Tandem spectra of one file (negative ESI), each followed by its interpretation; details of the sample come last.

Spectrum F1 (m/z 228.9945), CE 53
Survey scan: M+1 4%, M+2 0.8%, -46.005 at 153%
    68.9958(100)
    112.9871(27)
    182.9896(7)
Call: Best ion formula, uncertain: C4H3F6O4-. Retention time: 12.1 min.
Peak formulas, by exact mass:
182.9896: C3HF6O2- loss of CH2O2
68.9958: CF3-

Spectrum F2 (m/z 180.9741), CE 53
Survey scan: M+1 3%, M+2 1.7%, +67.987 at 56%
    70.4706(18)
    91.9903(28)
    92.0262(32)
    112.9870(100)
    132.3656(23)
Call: Reads as inorganic or metal-containing ion. This scan alone may not settle the call. Retention time: 11.9 min.

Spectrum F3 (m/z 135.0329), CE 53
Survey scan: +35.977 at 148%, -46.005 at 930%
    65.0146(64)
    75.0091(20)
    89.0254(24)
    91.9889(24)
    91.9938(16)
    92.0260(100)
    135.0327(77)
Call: Precursor loses HNCO to 92.0260. Retention time: 12.2 min.

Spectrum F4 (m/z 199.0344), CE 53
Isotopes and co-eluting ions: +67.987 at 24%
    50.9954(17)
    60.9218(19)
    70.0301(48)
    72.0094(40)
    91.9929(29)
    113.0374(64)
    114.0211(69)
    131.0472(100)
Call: By mass alone: 72.0094 C2H2NO2-, 70.0301 C3H4NO-. Retention time: 12.0 min.

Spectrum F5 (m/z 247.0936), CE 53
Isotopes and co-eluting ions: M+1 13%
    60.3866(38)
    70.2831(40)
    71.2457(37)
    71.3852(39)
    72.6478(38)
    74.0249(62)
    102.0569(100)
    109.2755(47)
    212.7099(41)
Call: Best ion formula, uncertain: C9H15N2O6-. This scan alone may not settle the call. Much of the strong signal is not assigned to this ion. Retention time: 12.3 min.

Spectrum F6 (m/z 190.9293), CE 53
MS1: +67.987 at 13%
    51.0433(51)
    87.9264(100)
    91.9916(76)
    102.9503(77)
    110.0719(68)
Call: Reads as inorganic or metal-containing ion. This scan alone may not settle the call. Retention time: 12.4 min.

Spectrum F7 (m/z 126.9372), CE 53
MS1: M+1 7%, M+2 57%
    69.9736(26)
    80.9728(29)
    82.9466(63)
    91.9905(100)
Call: Reads as inorganic or metal-containing ion. Retention time: 12.2 min.

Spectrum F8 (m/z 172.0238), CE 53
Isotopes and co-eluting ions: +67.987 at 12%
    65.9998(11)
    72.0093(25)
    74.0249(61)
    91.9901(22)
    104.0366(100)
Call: By mass alone: 74.0249 C2H4NO2-, 72.0093 C2H2NO2-. Possible markers: 74.0249 (glycinate). Retention time: 12.0 min.

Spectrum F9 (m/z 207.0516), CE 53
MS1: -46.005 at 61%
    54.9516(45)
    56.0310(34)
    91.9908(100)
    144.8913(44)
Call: Best ion formula, uncertain: C7H11O7-. This scan alone may not settle the call. Much of the strong signal is not assigned to this ion. Retention time: 12.3 min.

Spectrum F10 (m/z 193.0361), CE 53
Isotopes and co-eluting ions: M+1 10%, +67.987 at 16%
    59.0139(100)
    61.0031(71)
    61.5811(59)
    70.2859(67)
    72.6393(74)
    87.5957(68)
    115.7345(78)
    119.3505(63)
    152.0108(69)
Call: Best ion formula, uncertain: C6H9O7-. This scan alone may not settle the call. Much of the strong signal is not assigned to this ion. Retention time: 12.0 min.

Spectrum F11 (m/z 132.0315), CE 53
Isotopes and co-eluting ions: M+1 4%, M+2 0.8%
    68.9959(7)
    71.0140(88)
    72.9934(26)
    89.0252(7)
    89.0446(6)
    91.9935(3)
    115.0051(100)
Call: Precursor loses NH3 to 115.0051. By mass alone: 72.9934 C2HO3-, 71.0140 C3H3O2-. Retention time: 12.1 min.

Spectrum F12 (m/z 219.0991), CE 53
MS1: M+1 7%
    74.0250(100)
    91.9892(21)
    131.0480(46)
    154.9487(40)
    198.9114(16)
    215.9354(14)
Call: Tentatively threonyl-threonine, CC(O)C(N)C(=O)NC(C(=O)O)C(C)O or a related isomer (C8H16N2O5, [M-H]-). Retention time: 12.2 min.

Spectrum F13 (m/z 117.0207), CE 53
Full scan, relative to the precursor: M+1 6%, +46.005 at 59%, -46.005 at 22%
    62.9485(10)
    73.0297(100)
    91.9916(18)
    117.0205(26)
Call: Ion formula C5HN4-; adduct and structure open. This ion alone may not settle the call. Retention time: 12.3 min.

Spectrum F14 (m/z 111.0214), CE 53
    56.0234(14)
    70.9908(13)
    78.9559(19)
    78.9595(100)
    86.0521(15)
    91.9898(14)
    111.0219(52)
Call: Reads as inorganic or metal-containing ion. This scan alone may not settle the call. Retention time: 11.9 min.

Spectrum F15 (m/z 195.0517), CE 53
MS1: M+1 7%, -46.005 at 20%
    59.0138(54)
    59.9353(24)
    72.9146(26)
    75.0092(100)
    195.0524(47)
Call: Best ion formula, uncertain: C6H11O7-. This scan alone may not settle the call. Retention time: 12.0 min.
Peak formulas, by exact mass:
195.0524: precursor
75.0092: C2H3O3-
59.0138: C2H3O2-

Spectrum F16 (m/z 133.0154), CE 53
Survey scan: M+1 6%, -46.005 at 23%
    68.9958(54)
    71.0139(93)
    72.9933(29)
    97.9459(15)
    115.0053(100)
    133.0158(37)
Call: Best ion formula, uncertain: C5HN4O-. This scan alone may not settle the call. Retention time: 12.0 min.

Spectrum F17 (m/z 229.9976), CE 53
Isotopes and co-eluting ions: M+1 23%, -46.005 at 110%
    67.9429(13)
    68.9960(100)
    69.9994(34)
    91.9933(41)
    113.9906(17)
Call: Best ion formula, uncertain: C4H3F6O4-. What was isolated is the M+1 isotope of that ion. Retention time: 12.2 min.

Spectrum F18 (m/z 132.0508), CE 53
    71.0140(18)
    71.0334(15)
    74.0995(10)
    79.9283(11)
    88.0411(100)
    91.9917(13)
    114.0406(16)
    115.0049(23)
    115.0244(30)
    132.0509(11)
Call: Not annotated. The spectrum may be mixed. Retention time: 12.0 min.

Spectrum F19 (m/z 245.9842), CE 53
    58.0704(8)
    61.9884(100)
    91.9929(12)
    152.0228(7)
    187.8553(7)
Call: Ranked ion formulas (unconfirmed): C4H9NO7PS-, score 0.08. Retention time: 12.1 min.

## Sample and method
Organism or sample type: Mus musculus
Mass spectrometer: Thermo Q Exactive Orbitrap
Preparation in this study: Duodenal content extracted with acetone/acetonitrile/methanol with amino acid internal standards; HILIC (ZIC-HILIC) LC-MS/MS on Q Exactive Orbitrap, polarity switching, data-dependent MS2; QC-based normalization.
Sample: material: duodenum intestinal content; time: 4 h after injection; treatment: intracerebroventricular leptin; dose: 3 µg per mouse; chromatography: HILIC; Merck SeQuant ZIC-HILIC (150 x 2.1 mm, 5 µm)
Title: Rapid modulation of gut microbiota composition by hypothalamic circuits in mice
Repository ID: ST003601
